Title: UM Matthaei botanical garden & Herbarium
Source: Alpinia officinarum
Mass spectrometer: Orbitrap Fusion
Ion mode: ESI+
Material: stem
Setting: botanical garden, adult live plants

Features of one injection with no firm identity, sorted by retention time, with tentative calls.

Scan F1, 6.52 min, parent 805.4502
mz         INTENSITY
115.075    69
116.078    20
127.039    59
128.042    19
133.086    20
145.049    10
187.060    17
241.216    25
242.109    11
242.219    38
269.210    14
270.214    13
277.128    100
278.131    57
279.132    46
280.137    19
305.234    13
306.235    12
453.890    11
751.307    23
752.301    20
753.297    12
Fragments with one fitting formula: 133.086 C6H13O3+, 127.039 C6H7O3+, 115.075 C6H11O2+. Commonly read as 133.086 (polyethylene glycol unit), though other structures fit.

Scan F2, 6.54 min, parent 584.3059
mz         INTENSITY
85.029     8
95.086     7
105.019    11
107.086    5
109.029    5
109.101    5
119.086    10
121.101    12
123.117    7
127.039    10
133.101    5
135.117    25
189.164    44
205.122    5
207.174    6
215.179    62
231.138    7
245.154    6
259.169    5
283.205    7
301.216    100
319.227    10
[M+NH4]+ of C29H42O11; a weak lead is C=C1CCC2C(C)(COC3OC(COC(=O)CC(=O)O)C(O)C(O)C3O)CCCC2(C)C1CCC1=CCOC1=O or something close to it.
Assigned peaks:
85.029 C4H5O2+
95.086 C7H11+
105.019 C3H5O4+
107.086 C8H11+
109.029 C6H5O2+
109.101 C8H13+
119.086 C9H11+
121.101 C9H13+
123.117 C9H15+
127.039 C6H7O3+
133.101 C10H13+
135.117 C10H15+
189.164 C14H21+
205.122 C13H17O2+
207.174 C14H23O+
215.179 C16H23+
231.138 C15H19O2+
245.154 C16H21O2+
259.169 C17H23O2+
283.205 C20H27O+
301.216 C20H29O2+
319.227 C20H31O3+

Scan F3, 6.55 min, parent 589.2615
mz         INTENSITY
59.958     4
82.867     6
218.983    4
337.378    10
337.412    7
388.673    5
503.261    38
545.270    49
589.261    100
Best ion formula, uncertain: C29H42NaO11+.
